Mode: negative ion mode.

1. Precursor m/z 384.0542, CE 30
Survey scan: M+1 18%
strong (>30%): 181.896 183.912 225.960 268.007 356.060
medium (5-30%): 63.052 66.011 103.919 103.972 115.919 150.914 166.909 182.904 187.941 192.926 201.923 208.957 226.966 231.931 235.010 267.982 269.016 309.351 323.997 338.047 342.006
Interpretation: Likely inorganic or metal-containing ion. Confidence 0.80. tR 3521 s.

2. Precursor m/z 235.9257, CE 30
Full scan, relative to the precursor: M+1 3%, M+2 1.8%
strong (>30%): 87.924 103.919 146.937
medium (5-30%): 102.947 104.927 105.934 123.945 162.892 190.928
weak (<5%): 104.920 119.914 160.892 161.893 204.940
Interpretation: Likely inorganic or metal-containing ion. Confidence 0.80. tR 3524 s.

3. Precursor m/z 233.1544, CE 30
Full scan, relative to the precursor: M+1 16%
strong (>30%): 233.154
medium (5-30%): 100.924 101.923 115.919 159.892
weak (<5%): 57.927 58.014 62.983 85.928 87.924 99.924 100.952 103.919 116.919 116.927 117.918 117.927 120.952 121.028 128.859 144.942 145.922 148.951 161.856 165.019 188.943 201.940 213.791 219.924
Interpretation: Likely inorganic or metal-containing ion. Confidence 0.80. tR 3524 s.

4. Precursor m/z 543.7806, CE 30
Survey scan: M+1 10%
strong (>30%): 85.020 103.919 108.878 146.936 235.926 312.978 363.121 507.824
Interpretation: Likely inorganic or metal-containing ion. Confidence 0.65. tR 3524 s.

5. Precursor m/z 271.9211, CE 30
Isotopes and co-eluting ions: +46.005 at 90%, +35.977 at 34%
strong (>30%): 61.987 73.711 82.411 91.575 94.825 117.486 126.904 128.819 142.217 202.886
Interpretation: Likely inorganic or metal-containing ion. Confidence 0.80. tR 3524 s.

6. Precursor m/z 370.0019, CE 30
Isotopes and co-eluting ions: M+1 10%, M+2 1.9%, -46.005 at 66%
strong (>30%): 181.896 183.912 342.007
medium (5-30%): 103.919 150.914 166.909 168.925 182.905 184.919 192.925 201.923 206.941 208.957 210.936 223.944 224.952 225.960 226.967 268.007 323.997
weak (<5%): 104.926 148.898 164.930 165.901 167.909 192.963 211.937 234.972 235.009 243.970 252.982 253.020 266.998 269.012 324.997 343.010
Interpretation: Likely inorganic or metal-containing ion. Confidence 0.80. tR 3526 s.

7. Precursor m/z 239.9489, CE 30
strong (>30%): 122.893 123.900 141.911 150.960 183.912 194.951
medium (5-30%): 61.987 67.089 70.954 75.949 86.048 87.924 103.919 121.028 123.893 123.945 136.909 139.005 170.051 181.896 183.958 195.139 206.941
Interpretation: Likely inorganic or metal-containing ion. Confidence 0.80. tR 3526 s.

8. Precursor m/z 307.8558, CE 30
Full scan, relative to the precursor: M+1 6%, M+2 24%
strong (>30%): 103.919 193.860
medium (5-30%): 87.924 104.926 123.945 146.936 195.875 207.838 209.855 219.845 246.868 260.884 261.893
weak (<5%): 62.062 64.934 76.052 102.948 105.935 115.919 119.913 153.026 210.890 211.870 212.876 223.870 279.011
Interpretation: Likely inorganic or metal-containing ion. Confidence 0.80. tR 3528 s.

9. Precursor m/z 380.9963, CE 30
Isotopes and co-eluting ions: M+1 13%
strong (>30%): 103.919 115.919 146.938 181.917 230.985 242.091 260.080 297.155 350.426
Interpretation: Likely inorganic or metal-containing ion. This scan alone may not settle the call. Confidence 0.78. tR 3529 s.

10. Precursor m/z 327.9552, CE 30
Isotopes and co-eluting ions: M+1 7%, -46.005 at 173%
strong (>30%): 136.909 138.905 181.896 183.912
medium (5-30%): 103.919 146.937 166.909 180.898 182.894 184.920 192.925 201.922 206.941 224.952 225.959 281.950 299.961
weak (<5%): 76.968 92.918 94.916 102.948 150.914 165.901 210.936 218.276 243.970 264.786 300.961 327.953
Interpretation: Likely inorganic or metal-containing ion. Confidence 0.80. tR 3533 s.

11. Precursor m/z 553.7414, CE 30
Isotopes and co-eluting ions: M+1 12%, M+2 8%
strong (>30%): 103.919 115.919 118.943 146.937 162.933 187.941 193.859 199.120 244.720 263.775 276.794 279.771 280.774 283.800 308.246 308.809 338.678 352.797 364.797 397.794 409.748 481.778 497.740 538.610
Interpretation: Likely inorganic or metal-containing ion. Confidence 0.65. tR 3540 s.

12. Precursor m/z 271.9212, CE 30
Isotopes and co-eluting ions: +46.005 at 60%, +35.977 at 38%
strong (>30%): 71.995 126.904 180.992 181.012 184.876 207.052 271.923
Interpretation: Likely inorganic or metal-containing ion. This scan alone may not settle the call. Confidence 0.78. tR 3540 s.

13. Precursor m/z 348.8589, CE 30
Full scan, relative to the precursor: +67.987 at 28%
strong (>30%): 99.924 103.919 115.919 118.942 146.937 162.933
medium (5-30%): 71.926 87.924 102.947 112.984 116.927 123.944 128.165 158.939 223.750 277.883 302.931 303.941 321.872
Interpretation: Likely inorganic or metal-containing ion. Confidence 0.80. tR 3542 s.

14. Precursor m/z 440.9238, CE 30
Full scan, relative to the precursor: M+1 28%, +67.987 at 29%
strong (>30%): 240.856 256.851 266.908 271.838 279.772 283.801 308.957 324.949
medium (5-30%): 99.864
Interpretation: Likely inorganic or metal-containing ion. This scan alone may not settle the call. Confidence 0.78. tR 3544 s.

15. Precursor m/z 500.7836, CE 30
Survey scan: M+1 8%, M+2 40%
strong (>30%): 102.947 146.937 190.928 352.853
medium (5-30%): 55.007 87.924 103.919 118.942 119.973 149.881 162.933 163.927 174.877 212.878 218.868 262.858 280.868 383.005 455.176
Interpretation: Likely inorganic or metal-containing ion. Confidence 0.80. tR 3549 s.

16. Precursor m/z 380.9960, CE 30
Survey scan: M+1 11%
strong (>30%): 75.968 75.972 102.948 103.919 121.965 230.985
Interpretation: Likely inorganic or metal-containing ion. Confidence 0.65. tR 3549 s.

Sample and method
Species named by the depositors: Reticulitermes speratus
Acquired on: Q Exactive
Sample: tissue: Secondary queen midgut content; sex: female; isolate: SQMC_MT552; organism: Reticulitermes speratus
Accession: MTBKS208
